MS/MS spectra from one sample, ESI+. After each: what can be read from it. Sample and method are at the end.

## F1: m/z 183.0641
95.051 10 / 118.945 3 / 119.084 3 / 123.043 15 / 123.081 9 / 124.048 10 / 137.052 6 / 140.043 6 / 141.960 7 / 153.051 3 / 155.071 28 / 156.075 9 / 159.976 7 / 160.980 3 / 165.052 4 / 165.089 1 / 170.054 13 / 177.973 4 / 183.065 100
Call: Likely formula C9H10O4 ([M+H]+, ion C9H11O4+). RT = 157 s

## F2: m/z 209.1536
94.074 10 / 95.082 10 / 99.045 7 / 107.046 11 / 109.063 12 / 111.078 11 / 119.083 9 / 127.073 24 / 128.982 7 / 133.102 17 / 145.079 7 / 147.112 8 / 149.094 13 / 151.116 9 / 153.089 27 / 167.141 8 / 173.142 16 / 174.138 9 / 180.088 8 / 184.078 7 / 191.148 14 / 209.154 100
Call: Likely formula C13H20O2 ([M+H]+, ion C13H21O2+). RT = 156 s

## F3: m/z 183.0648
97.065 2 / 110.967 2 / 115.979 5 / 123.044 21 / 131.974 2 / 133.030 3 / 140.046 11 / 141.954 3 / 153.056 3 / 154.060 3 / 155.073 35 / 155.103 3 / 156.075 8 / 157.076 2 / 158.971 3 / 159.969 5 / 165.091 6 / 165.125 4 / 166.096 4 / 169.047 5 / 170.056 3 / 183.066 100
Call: Likely Syringaldehyde, COc1cc(C=O)cc(OC)c1O (C9H10O4, [M+H]+). RT = 158 s

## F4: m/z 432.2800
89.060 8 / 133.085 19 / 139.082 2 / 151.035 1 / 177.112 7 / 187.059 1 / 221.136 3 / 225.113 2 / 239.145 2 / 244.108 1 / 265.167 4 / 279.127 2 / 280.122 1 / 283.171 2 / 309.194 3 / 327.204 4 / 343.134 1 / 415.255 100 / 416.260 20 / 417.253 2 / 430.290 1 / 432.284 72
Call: Mass differences fit NH3 to 415.255. Fragments with one fitting formula: 89.060 C4H9O2+. No formula scored well. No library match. RT = 155 s

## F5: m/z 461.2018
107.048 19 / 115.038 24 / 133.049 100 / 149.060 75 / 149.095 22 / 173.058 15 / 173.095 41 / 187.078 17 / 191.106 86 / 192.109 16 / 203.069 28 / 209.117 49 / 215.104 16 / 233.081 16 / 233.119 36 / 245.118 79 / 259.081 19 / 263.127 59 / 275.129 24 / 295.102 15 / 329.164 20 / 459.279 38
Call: [M+H]+ of C21H32O11; probably CC(CCc1ccc(O)cc1)OC1OC(COC2OCC(O)(CO)C2O)C(O)C(O)C1O or a near isomer. RT = 154 s.
Peaks:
107.048 C7H7O+
115.038 C5H7O3+
133.049 C5H9O4+
149.060 C9H9O2+
149.095 C10H13O+
173.058 C11H9O2+
173.095 C12H13O+
191.106 C12H15O2+
203.069 C12H11O3+
209.117 C12H17O3+
233.081 C13H13O4+
245.118 C15H17O3+
259.081 C11H15O7+
263.127 C15H19O4+
295.102 C11H19O9+
Candidates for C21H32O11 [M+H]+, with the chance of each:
17% CC(CCc1ccc(O)cc1)OC1OC(COC2OCC(O)(CO)C2O)C(O)C(O)C1O
83% not listed

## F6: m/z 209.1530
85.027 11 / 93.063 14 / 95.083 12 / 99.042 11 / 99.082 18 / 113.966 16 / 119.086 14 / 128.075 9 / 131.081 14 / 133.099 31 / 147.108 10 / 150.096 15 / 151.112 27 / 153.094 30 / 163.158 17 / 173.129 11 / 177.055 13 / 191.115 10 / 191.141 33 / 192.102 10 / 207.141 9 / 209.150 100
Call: Mass differences fit H2O to 191.141. Fragments with one fitting formula: 151.112 C10H15O+, 119.086 C9H11+. No formula scored well. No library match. RT = 158 s

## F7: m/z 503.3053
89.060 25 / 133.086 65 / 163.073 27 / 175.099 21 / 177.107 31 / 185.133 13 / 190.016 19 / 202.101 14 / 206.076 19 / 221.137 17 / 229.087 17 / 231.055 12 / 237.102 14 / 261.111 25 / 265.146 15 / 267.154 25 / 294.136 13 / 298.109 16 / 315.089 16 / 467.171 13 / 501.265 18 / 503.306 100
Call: The ion is C22H47O12+. A better scan would help confirm this. RT = 158 s

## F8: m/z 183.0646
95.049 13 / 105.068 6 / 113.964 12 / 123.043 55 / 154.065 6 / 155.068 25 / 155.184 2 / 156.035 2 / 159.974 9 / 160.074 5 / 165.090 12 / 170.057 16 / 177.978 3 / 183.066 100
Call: Likely formula C9H10O4 ([M+H]+, ion C9H11O4+). A better scan would help confirm this. RT = 155 s.
Peaks:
95.049 C6H7O+ loss of C3H4O3
123.043 C7H7O2+ loss of C2H4O2
183.066 C9H11O4+ (precursor)
Candidates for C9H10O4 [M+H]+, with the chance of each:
26% Syringaldehyde, COc1cc(C=O)cc(OC)c1O
3% 5-hydroxy-2,4-dimethoxybenzaldehyde, COc1cc(OC)c(C=O)cc1O
3% 4-hydroxy-2,5-dimethoxybenzaldehyde, COc1cc(C=O)c(OC)cc1O
68% not listed

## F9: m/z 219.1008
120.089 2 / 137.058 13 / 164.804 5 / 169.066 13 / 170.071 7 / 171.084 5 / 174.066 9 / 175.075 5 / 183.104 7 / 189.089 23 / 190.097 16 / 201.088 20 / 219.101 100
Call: The ion is C13H15O3+. A better scan would help confirm this. RT = 161 s

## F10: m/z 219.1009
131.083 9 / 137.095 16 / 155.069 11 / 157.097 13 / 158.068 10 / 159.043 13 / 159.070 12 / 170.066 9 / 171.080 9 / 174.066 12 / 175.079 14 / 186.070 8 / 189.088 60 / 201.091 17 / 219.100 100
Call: Likely formula C13H14O3 ([M+H]+, ion C13H15O3+). RT = 160 s

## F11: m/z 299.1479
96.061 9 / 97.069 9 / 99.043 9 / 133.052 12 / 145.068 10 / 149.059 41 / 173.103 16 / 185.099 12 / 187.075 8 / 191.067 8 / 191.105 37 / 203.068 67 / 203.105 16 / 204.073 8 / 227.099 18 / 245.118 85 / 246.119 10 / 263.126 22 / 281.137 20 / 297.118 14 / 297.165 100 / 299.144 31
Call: Tentative composition C15H23O6+. RT = 153 s

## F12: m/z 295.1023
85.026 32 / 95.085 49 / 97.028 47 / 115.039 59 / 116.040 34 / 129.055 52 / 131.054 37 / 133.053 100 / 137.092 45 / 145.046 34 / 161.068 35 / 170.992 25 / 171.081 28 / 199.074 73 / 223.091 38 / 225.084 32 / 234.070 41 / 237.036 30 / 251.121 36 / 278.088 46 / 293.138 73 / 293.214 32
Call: The ion is C11H19O9+. A better scan would help confirm this. Much of the strong signal is not assigned to this ion. RT = 155 s

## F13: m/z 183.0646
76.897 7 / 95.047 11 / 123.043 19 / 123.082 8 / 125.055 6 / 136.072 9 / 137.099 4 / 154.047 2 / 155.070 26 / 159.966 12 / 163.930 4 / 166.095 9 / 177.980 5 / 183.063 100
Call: Likely formula C9H10O4 ([M+H]+, ion C9H11O4+). RT = 153 s

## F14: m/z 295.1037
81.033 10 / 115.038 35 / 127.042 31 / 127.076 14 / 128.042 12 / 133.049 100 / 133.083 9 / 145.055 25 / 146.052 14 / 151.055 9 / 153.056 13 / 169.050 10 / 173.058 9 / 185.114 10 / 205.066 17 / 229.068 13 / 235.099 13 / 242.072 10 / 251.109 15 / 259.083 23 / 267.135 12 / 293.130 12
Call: Tentative composition C11H19O9+. A better scan would help confirm this. RT = 153 s

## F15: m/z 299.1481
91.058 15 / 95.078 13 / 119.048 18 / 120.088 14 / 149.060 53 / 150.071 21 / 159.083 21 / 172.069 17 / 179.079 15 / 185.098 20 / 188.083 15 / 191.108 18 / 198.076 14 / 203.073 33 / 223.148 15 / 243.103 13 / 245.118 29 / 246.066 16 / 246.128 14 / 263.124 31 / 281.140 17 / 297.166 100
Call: Tentative composition C15H23O6+. A better scan would help confirm this. Much of the strong signal is not assigned to this ion. RT = 155 s

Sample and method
Species: Homo sapiens
Acquired on: maXis
Preparation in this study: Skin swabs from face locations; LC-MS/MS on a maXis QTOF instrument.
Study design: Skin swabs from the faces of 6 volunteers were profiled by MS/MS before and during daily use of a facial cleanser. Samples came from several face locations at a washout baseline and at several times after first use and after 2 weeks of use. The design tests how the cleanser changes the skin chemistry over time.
Material: facial skin swab
Treatment: Colgate facial cleanser
Time: day 1, 8 hours after first use
Project: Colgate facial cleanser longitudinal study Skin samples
